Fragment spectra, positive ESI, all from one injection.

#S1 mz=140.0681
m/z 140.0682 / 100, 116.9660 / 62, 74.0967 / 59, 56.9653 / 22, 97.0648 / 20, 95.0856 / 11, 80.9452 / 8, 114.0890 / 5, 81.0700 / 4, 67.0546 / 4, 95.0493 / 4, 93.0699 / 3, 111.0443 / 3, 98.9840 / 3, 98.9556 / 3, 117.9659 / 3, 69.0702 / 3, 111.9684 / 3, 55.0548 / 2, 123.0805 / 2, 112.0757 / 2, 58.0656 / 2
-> Ion formula C5H11NNaO2+; adduct and structure open. This ion alone may not settle the call. Some main peaks are unassigned, so the spectrum may be mixed. tR 49 s.

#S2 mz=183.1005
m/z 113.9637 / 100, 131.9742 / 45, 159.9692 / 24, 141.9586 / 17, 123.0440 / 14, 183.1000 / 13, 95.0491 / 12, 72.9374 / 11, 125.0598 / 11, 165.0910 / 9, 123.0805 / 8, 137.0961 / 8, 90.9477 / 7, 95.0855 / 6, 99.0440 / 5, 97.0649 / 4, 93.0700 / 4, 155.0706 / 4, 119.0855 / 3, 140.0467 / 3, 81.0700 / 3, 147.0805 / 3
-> Best ion formula, uncertain: C10H15O3+. A better scan would help confirm this. Some main peaks are unassigned, so the spectrum may be mixed. tR 50 s.

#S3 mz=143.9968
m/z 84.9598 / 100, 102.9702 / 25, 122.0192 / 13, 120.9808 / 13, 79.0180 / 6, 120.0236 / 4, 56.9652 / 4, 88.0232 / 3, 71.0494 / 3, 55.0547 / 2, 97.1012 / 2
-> Likely inorganic or metal-containing ion. Estimated probability 0.80. tR 51 s.

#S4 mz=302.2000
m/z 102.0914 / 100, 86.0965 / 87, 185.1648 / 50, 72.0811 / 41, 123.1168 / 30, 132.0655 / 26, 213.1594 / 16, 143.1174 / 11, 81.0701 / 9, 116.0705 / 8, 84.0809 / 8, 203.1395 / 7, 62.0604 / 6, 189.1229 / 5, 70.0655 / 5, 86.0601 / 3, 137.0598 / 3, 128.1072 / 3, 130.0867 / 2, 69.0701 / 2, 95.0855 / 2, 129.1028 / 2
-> Fragments with one fitting formula: 123.1168 C9H15+, 102.0914 C5H12NO+, 86.0965 C5H12N+, 84.0809 C5H10N+, 81.0701 C6H9+, 72.0811 C4H10N+, 70.0655 C4H8N+, 62.0604 C2H8NO+. Possible markers: 86.0965 (leucine or isoleucine immonium). tR 52 s.

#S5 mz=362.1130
m/z 284.1369 / 100 "C14H19N3NaO2+ loss of CH2O2S", 213.0636 / 97 "C10H10N2NaO2+", 362.1158 / 36 "C15H21N3NaO4S+ (precursor)", 86.0965 / 27 "C5H12N+", 72.0812 / 16 "C4H10N+", 186.1669 / 8, 70.0657 / 7 "C4H8N+", 172.0398 / 7, 232.9289 / 5, 116.0708 / 5 "C5H10NO2+", 184.1088 / 5, 191.8010 / 5, 87.0996 / 4, 107.0924 / 4, 131.0844 / 4
-> Tentatively CC1(C)SC(CNC(=O)C(N)c2ccc(O)cc2)NC1C(=O)O (C15H21N3O4S, [M+Na]+). Estimated probability 0.53. tR 52 s.
Ranked candidates for C15H21N3O4S [M+Na]+: CC1(C)SC(CNC(=O)C(N)c2ccc(O)cc2)NC1C(=O)O: 0.53; something else: 0.47

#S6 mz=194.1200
m/z 194.1175 / 100 "C11H16NO2+ (precursor)", 135.0441 / 47 "C8H7O2+ loss of C3H9N", 58.0656 / 14 "C3H8N+", 133.0648 / 6 "C9H9O+ loss of C2H7NO", 107.0493 / 6 "C7H7O+ loss of C4H9NO", 89.0597 / 6, 170.9739 / 5, 70.0654 / 4 "C4H8N+", 153.0544 / 4, 161.0598 / 3, 133.1016 / 3 "C10H13+ loss of CH3NO2", 141.9708 / 3, 135.1167 / 3 "C10H15+ loss of CHNO2", 72.0811 / 3 "C4H10N+", 135.0807 / 3 "C9H11O+ loss of C2H5NO", 107.0854 / 3 "C8H11+ loss of C3H5NO2", 105.0698 / 2 "C8H9+ loss of C3H7NO2", 149.0598 / 2 "C9H9O2+ loss of C2H7N", 81.0700 / 2 "C6H9+", 79.0544 / 2 "C6H7+", 93.0699 / 2 "C7H9+", 109.9584 / 2
-> C11H16NO2+; most likely C11H15NO2 as [M+H]+. No structure assigned. Estimated probability 0.79. tR 53 s.
Ranked candidates for C11H15NO2 [M+H]+: Butyl 4-aminobenzoate, CCCCOC(=O)c1ccc(N)cc1: 0.20; pentyl pyridine-4-carboxylate, CCCCCOC(=O)c1ccncc1: 0.04; something else: 0.76

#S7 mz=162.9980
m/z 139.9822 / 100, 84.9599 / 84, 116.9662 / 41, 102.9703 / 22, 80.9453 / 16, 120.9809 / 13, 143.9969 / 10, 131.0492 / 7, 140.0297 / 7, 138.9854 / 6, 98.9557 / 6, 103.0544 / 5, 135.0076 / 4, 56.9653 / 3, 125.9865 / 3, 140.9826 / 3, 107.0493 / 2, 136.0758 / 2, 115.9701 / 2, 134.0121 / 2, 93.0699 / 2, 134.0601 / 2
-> Likely inorganic or metal-containing ion. A better scan would help confirm this. Estimated probability 0.78. tR 54 s.

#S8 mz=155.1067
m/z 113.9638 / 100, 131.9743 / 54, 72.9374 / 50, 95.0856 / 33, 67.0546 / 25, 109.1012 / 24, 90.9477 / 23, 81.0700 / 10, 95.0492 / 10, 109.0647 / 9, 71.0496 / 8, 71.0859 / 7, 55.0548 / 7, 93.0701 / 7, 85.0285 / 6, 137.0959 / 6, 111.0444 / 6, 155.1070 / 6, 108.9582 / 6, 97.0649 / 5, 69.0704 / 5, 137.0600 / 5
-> C9H15O2+; most likely C9H14O2 as [M+H]+. No structure assigned. Some main peaks are unassigned, so the spectrum may be mixed. tR 55 s.

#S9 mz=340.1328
m/z 189.0693 / 100 "C7H13N2O2S+", 323.1059 / 51 "C15H19N2O4S+ loss of NH3", 107.0492 / 19 "C7H7O+", 229.0643 / 11 "C9H13N2O3S+", 160.0428 / 11 "C6H10NO2S+", 305.0950 / 7 "C15H17N2O3S+ loss of H2O + NH3", 122.0601 / 5 "C7H8NO+", 69.0451 / 5 "C3H5N2+", 126.0372 / 5 "C6H8NS+", 295.1106 / 5 "C14H19N2O3S+ loss of CH3NO", 143.0639 / 5 "C6H11N2S+", 191.0816 / 4 "C10H11N2O2+", 174.0584 / 4, 277.1000 / 4, 163.0867 / 4, 324.1087 / 4, 128.0529 / 4, 190.0725 / 3, 201.0692 / 3, 164.0708 / 3, 87.0264 / 3, 136.0757 / 2
-> Likely CC1(C)SC(CNC(=O)C(N)c2ccc(O)cc2)NC1C(=O)O (C15H21N3O4S, [M+H]+). Class: Carboxylic acids and derivatives. Estimated probability 0.73. tR 56 s.
Ranked candidates for C15H21N3O4S [M+H]+: CC1(C)SC(CNC(=O)C(N)c2ccc(O)cc2)NC1C(=O)O: 0.73; something else: 0.27

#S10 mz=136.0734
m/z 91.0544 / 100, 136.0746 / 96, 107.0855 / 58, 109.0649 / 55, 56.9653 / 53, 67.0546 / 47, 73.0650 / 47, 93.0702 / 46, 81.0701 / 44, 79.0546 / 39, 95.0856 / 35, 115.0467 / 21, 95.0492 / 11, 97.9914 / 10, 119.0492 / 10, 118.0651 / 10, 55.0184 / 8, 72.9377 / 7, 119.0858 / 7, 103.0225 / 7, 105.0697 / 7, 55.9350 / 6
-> Ion formula C6H11NNaO+; adduct and structure open. This ion alone may not settle the call. tR 58 s.

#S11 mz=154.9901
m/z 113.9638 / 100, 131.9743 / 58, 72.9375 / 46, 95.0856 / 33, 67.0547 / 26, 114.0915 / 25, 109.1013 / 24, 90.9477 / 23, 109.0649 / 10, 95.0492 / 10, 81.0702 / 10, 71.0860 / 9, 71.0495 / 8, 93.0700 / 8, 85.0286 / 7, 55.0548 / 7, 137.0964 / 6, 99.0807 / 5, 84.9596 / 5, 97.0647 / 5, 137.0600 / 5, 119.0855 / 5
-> Probably not a sample metabolite as such: iron adduct ion, FeC4H7N2O+. Estimated probability 0.95. tR 58 s.

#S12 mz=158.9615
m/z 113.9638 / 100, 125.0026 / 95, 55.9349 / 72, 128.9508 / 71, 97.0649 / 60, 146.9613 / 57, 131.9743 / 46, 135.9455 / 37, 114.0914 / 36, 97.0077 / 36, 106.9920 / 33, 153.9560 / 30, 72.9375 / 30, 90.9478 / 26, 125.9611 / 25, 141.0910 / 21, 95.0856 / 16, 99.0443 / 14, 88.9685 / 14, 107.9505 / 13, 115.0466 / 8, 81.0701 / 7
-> Likely inorganic or metal-containing ion. Estimated probability 0.80. tR 58 s.

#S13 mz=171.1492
m/z 171.1494 / 100 "C9H19N2O+ (precursor)", 89.0711 / 88 "C3H9N2O+ loss of C6H10", 148.9772 / 62, 72.0447 / 53 "C3H6NO+ loss of C6H13N", 55.0548 / 45 "C4H7+", 88.9527 / 41, 83.0858 / 40 "C6H11+ loss of C3H8N2O", 97.1013 / 35 "C7H13+ loss of C2H6N2O", 130.9665 / 29, 107.0857 / 20 "C8H11+ loss of CH8N2O", 125.0963 / 19 "C8H13O+ loss of CH6N2", 125.9611 / 17, 84.9599 / 16, 81.0701 / 12 "C6H9+ loss of C3H10N2O", 79.0545 / 12 "C6H7+ loss of C3H12N2O", 111.0442 / 11, 139.0391 / 11, 69.0703 / 11 "C5H9+", 148.0180 / 10, 107.9504 / 10, 125.0601 / 10, 67.0547 / 9 "C5H7+"
-> C9H19N2O+; most likely C9H18N2O as [M+H]+. No structure assigned. Estimated probability 0.87. tR 58 s.
Ranked candidates for C9H18N2O [M+H]+: 3-Cyclohexyl-1,1-dimethylurea, CN(C)C(=O)NC1CCCCC1: 0.11; something else: 0.89

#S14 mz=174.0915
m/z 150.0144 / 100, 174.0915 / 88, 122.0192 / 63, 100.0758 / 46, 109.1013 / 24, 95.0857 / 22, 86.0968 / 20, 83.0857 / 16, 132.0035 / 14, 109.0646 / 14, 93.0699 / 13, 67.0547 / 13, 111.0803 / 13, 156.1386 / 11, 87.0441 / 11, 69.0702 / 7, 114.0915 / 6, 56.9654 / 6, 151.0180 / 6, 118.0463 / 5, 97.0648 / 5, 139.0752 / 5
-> Best ion formula, uncertain: C11H12NO+. A better scan would help confirm this. tR 59 s.

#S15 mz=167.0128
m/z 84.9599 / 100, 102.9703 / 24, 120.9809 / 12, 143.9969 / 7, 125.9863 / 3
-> Likely inorganic or metal-containing ion. Estimated probability 0.80. tR 59 s.

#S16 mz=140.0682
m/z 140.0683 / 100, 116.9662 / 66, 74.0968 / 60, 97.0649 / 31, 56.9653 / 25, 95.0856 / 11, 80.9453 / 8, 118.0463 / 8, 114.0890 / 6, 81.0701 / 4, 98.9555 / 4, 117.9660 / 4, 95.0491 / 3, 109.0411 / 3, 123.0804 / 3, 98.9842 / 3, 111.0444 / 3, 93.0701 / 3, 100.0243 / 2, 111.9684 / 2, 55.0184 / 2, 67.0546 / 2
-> Best ion formula, uncertain: C5H11NNaO2+. This spectrum alone may not be enough to confirm it. Some main peaks are unassigned, so the spectrum may be mixed. tR 60 s.

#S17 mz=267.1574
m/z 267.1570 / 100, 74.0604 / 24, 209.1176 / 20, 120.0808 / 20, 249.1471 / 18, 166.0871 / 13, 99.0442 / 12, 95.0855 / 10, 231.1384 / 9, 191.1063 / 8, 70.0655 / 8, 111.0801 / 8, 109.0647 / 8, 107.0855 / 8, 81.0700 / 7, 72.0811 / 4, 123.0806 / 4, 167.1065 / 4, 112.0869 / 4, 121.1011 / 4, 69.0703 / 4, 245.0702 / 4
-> Losses from the precursor: H2O to 249.1471. Fragments with one fitting formula: 123.0806 C8H11O+, 121.1011 C9H13+, 120.0808 C8H10N+, 112.0869 C5H10N3+, 107.0855 C8H11+, 99.0442 C5H7O2+, 95.0855 C7H11+, 81.0700 C6H9+, 74.0604 C3H8NO+, 72.0811 C4H10N+, 70.0655 C4H8N+, 69.0703 C5H9+. Possible markers: 120.0808 (phenylalanine immonium), 70.0655 (proline immonium). tR 61 s.

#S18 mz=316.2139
m/z 316.2118 / 100 "C16H30NO5+ (precursor)", 216.1233 / 84 "C10H18NO4+", 86.0968 / 25 "C5H12N+", 159.0654 / 21 "C7H11O4+", 70.0655 / 19 "C4H8N+", 84.0809 / 15 "C5H10N+", 176.0920 / 14 "C7H14NO4+", 102.0915 / 13 "C5H12NO+", 116.0708 / 12 "C5H10NO2+", 123.1166 / 6 "C9H15+", 85.0650 / 5 "C5H9O+", 99.0442 / 5 "C5H7O2+", 72.0811 / 5 "C4H10N+", 81.0700 / 4 "C6H9+", 232.9287 / 4, 57.0703 / 4 "C4H9+", 157.0976 / 4, 217.1271 / 4, 291.0241 / 3, 132.1019 / 3 "C6H14NO2+", 115.0395 / 3, 173.1301 / 3
-> Tentatively COC(=O)CCC(=O)OCCN1C(C)(C)CC(O)CC1(C)C (C16H29NO5, [M+H]+). Estimated probability 0.54. tR 61 s.
Ranked candidates for C16H29NO5 [M+H]+: COC(=O)CCC(=O)OCCN1C(C)(C)CC(O)CC1(C)C: 0.54; C=C(CC(=O)OC)OOCCN1C(C)(C)CC(O)CC1(C)C: 0.04; something else: 0.42

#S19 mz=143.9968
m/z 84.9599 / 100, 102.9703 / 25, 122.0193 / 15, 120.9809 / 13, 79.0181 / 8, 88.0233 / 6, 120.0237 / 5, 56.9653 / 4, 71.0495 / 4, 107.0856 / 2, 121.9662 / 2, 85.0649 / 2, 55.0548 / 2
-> Likely inorganic or metal-containing ion. Estimated probability 0.80. tR 62 s.

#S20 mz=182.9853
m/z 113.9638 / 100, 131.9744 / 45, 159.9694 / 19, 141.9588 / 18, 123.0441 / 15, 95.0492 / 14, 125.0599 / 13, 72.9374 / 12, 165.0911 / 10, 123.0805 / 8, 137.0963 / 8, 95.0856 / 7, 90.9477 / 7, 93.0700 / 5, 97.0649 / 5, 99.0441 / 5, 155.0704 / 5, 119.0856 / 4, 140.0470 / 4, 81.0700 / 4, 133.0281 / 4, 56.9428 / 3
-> Probably not a sample metabolite as such: iron adduct ion, FeC5H7N2O2+. A better scan would help confirm this. Estimated probability 0.92. tR 63 s.

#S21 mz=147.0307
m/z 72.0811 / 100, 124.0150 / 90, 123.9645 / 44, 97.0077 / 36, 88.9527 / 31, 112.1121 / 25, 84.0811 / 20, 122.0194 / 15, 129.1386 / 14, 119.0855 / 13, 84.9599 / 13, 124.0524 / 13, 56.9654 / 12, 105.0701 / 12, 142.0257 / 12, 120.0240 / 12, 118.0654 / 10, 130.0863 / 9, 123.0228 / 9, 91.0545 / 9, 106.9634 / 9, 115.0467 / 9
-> Unknown. tR 63 s.

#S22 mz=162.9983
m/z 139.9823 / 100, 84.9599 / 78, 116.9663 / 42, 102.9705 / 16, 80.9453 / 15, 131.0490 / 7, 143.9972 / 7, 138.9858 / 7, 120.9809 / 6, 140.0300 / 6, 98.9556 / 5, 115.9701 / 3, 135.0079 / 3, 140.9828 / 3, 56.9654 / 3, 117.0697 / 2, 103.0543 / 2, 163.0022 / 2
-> Likely inorganic or metal-containing ion. A better scan would help confirm this. Estimated probability 0.78. tR 67 s.

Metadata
Species: Homo sapiens
Mass spectrometer: Q Exactive
Material: feces
Extract: ethanol-water (9:1)
Clinical group: healthy
Method: C18 positive ESI, Q Exactive
Data set: Amerindians UrbanizationGradient
Repository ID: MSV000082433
